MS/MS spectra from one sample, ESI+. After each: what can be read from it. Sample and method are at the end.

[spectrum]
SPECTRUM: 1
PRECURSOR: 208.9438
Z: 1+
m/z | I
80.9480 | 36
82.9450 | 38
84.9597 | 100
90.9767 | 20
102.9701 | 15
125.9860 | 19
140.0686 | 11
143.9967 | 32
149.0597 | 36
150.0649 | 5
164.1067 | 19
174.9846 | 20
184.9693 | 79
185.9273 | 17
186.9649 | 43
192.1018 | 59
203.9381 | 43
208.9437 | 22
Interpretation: Reads as inorganic or metal-containing ion. Retention time: 0.3 min.

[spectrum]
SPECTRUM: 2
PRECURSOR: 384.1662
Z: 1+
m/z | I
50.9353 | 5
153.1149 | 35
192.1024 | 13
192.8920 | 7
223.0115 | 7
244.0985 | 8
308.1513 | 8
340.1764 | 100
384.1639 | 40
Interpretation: Losses from the precursor: CO2 to 340.1764. Candidate ion formulas, none certain: C19H30NO3S2+ (85% of fragment height); C18H26NO8+ (77% of fragment height). Retention time: 1.7 min.

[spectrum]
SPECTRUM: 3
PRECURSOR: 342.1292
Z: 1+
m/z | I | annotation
58.0656 | 77 | C3H8N+
72.0812 | 6 | C4H10N+
105.0334 | 60 | C7H5O+
109.9611 | 6 | 
112.0757 | 9 | C6H10NO+
120.0408 | 6 | C5H7NNaO+
163.0754 | 90 | C10H11O2+
167.2103 | 6 | 
191.7809 | 7 | 
224.1066 | 15 | C15H14NO+
242.9587 | 7 | 
243.7435 | 7 | 
252.1018 | 26 | C16H14NO2+
270.1111 | 10 | 
296.0895 | 34 | C15H15NNaO4+
298.1428 | 100 | C16H21NNaO3+
299.1443 | 10 | 
342.1327 | 28 | C17H21NNaO5+ (precursor)
Interpretation: C17H21NNaO5+; most likely C17H21NO5 as [M+Na]+. No structure assigned. This ion alone may not settle the call. Retention time: 2.2 min.

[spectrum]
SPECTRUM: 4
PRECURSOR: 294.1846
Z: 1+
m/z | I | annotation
58.0656 | 100 | C3H8N+
59.0690 | 3 | 
84.0809 | 34 | C5H10N+
90.9767 | 4 | 
205.1012 | 2 | 
216.0926 | 4 | 
231.1169 | 7 | C18H15+
276.1742 | 95 | C20H22N+
277.1776 | 24 | 
294.1843 | 4 | C20H24NO+ (precursor)
Interpretation: Tentatively E-10-Hydroxyamitriptyline, CN(C)CCC=C1c2ccccc2CC(O)c2ccccc21 (C20H23NO, [M+H]+). Retention time: 3.4 min.
Candidates for C20H23NO [M+H]+, with the chance of each: 0.70 E-10-Hydroxyamitriptyline, CN(C)CCC=C1c2ccccc2CC(O)c2ccccc21; 0.07 CN(C)CCCC1(O)c2ccccc2C=Cc2ccccc21; 0.23 other

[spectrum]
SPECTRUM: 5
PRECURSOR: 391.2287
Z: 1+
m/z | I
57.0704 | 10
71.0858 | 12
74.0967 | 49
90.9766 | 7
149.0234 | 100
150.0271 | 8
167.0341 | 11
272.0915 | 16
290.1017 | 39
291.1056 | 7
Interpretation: Unassigned. Retention time: 3.6 min.

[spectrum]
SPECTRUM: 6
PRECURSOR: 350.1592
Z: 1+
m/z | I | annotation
90.9767 | 54 | 
117.9725 | 5 | 
163.0990 | 28 | C10H13NO+•
188.1047 | 6 | 
204.0656 | 29 | C11H10NO3+
228.0664 | 7 | 
228.1016 | 10 | C14H14NO2+
231.9920 | 5 | 
232.9289 | 7 | 
244.0971 | 35 | C14H14NO3+
255.9889 | 5 | 
272.0922 | 64 | C15H14NO4+
273.0946 | 6 | 
282.9039 | 8 | 
304.1169 | 21 | C16H18NO5+
318.1002 | 6 | 
318.1322 | 32 | C17H20NO5+
350.1590 | 100 | C18H24NO6+ (precursor)
Interpretation: C18H24NO6+; most likely C18H23NO6 as [M+H]+. No structure assigned. Retention time: 1.7 min.
Candidates for C18H23NO6 [M+H]+, with the chance of each: 0.29 CCOC(=O)C1(C#N)C(c2ccccc2)C(OC)(OC)C1(OC)OC; 0.71 other

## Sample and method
Organism: Mus musculus
Instrument: Q Exactive
Sample metadata: method: C18 UHPLC, Q Exactive, positive mode; material: feces; run type: standard; strain: C57BL/6N
Dataset: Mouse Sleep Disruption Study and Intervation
